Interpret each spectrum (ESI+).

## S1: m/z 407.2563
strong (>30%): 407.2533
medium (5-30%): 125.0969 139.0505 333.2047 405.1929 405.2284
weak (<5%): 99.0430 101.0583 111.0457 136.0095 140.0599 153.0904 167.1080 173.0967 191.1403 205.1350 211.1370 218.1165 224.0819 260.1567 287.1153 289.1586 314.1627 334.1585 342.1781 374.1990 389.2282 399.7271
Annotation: Small ions: 139.0505 C6H7N2O2+, 125.0969 C8H13O+. Retention 4.4 min.

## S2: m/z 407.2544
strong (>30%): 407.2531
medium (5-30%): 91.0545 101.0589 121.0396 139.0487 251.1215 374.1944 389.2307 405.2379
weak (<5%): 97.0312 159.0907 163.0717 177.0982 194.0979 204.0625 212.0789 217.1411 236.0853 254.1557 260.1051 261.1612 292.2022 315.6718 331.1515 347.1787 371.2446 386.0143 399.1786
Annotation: Small ions: 91.0545 C7H7+. Commonly read as 91.0545 (benzyl or tropylium), though other structures fit. Retention 4.4 min.

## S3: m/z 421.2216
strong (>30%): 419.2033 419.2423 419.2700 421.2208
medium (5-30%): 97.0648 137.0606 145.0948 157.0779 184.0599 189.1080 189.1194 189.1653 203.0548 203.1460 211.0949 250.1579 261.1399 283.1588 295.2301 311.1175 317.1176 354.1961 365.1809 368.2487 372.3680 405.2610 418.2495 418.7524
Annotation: Tentative composition C21H34NaO7+. A better scan would help confirm this. Retention 4.4 min.

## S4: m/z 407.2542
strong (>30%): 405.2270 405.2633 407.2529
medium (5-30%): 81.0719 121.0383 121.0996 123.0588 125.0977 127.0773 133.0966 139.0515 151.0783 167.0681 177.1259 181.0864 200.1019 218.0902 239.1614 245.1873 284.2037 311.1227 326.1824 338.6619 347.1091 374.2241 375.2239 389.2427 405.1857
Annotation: Small ions: 133.0966 C5H13N2O2+. Retention 4.4 min.

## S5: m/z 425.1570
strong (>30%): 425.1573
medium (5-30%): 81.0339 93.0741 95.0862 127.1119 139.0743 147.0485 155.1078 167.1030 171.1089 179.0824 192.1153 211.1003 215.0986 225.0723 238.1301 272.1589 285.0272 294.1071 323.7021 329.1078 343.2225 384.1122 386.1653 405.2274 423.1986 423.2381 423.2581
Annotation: Tentative composition C22H26NaO7+. A better scan would help confirm this. Retention 4.5 min.

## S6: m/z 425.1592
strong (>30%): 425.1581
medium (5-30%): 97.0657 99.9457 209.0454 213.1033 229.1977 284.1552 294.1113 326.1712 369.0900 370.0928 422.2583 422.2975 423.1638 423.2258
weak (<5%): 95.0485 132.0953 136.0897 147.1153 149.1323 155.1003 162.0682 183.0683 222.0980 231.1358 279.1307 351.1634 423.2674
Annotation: Tentative composition C22H26NaO7+. A better scan would help confirm this. Retention 4.5 min.

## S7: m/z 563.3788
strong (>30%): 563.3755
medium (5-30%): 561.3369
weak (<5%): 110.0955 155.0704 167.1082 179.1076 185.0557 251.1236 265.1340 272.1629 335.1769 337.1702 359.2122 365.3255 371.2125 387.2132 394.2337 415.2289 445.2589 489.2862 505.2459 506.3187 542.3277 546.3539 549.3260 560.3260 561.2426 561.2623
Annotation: Tentative composition C27H56NaO10+. Another ion of the same compound would help confirm this. Retention 4.5 min.

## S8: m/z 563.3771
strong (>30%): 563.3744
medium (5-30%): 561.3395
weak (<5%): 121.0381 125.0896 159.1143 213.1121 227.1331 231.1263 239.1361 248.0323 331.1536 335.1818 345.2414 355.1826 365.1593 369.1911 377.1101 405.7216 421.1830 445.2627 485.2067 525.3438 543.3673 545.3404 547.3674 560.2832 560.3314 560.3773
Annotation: Ion formula C27H56NaO10+; adduct and structure open. Another ion of the same compound would help confirm this. Retention 4.5 min.

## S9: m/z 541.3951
strong (>30%): 117.0908 [C6H13O2+] 175.1340 [C9H19O3+] 291.2174 [C15H31O5+] 541.3911 [C27H57O10+ (precursor)]
medium (5-30%): 111.0820 123.0774 125.0971 [C8H13O+] 139.1106 143.0850 [C11H11+] 153.0922 170.0546 173.0962 [C12H13O+] 173.1179 [C9H17O3+] 176.1345 189.0681 213.0832 223.1258 233.1759 [C12H25O4+] 269.1007 278.1276 322.1492 349.2361 367.1344 468.1779 526.3442 538.3393 539.2479 539.2711
Annotation: Likely PPG (9), CC(O)COC(C)COC(C)COC(C)COC(C)COC(C)COC(C)COC(C)COC(C)CO (C27H56O10, [M+H]+). Class: Organooxygen compounds. Retention 4.5 min.
Possible structures for C27H56O10 [M+H]+ (probability): PPG (9), CC(O)COC(C)COC(C)COC(C)COC(C)COC(C)COC(C)COC(C)COC(C)CO, p=0.83; something else, p=0.17

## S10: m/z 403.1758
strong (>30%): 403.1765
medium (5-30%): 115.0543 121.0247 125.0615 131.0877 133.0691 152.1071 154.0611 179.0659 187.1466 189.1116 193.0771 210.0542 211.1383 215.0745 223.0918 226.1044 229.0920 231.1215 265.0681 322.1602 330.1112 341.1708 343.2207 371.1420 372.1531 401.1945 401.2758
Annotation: Tentative composition C22H27O7+. A better scan would help confirm this. Retention 4.5 min.

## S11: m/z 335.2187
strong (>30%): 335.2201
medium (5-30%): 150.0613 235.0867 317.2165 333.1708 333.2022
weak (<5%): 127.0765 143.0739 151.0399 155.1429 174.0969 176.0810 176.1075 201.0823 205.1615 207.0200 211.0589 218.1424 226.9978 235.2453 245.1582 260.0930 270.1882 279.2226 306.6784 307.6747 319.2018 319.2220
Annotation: Tentative composition C18H32NaO4+. Retention 4.5 min.

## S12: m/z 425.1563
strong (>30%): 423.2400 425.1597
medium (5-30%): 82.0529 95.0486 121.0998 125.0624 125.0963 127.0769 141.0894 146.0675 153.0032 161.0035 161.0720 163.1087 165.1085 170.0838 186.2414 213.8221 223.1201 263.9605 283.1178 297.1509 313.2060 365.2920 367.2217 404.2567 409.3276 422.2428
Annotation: Tentative composition C22H26NaO7+. A better scan would help confirm this. Much of the strong signal is not assigned to this ion. Retention 4.5 min.

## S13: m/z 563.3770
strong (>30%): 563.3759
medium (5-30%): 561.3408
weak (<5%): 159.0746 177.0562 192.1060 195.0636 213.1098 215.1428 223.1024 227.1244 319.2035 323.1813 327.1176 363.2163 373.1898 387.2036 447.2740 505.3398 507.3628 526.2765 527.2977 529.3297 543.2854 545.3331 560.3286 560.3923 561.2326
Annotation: Ion formula C27H56NaO10+; adduct and structure open. Another ion of the same compound would help confirm this. Retention 4.5 min.

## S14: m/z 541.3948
strong (>30%): 117.0912 [C6H13O2+] 175.1335 [C9H19O3+] 233.1748 [C12H25O4+] 541.3936 [C27H57O10+ (precursor)]
medium (5-30%): 115.0797 119.0894 143.1037 147.0796 [C10H11O+] 149.1311 163.1150 176.1353 233.1396 [C11H21O5+] 234.1756 251.1853 [C12H27O5+] 269.1741 [C15H25O4+] 291.2175 [C15H31O5+] 292.2227 295.1728 309.2282 [C15H33O6+] 367.2703 [C18H39O7+] 375.6648 429.2733 523.3543 538.2969 539.2484 539.2877 539.3345
weak (<5%): 163.1438
Annotation: Likely PPG (9), CC(O)COC(C)COC(C)COC(C)COC(C)COC(C)COC(C)COC(C)COC(C)CO (C27H56O10, [M+H]+). A better scan would help confirm this. Retention 4.5 min.
Possible structures for C27H56O10 [M+H]+ (probability): PPG (9), CC(O)COC(C)COC(C)COC(C)COC(C)COC(C)COC(C)COC(C)COC(C)CO, p=0.78; something else, p=0.22

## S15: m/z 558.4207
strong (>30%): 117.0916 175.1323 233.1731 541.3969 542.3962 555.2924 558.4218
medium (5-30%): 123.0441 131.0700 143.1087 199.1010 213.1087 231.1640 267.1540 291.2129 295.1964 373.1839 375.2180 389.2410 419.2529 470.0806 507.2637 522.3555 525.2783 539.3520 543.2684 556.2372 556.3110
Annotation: Tentative composition C27H60NO10+. Retention 4.5 min.

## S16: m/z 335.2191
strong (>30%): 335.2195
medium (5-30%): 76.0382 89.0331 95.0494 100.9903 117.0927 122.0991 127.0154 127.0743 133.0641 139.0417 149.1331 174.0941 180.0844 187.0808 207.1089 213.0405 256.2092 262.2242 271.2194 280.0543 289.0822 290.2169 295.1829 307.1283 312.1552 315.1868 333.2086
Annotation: Tentative composition C18H32NaO4+. A better scan would help confirm this. Retention 4.5 min.

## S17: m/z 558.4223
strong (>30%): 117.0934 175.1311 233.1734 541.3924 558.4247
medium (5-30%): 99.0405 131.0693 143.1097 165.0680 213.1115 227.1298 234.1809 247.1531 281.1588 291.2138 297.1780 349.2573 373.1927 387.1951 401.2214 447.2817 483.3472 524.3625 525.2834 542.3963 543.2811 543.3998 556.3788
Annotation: Tentative composition C27H60NO10+. A better scan would help confirm this. Retention 4.5 min.

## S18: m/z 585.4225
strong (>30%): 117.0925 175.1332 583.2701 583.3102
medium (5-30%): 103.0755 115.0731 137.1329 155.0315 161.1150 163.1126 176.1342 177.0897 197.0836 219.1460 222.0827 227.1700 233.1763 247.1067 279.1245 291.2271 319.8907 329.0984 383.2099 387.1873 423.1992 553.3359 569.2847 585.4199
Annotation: Tentative composition C29H61O11+. A better scan would help confirm this. Retention 4.6 min.

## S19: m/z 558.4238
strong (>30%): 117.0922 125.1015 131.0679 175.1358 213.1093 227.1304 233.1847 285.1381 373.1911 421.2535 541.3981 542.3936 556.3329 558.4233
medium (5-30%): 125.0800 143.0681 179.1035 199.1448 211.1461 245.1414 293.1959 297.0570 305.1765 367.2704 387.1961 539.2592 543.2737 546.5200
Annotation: Tentative composition C27H60NO10+. A better scan would help confirm this. Retention 4.6 min.
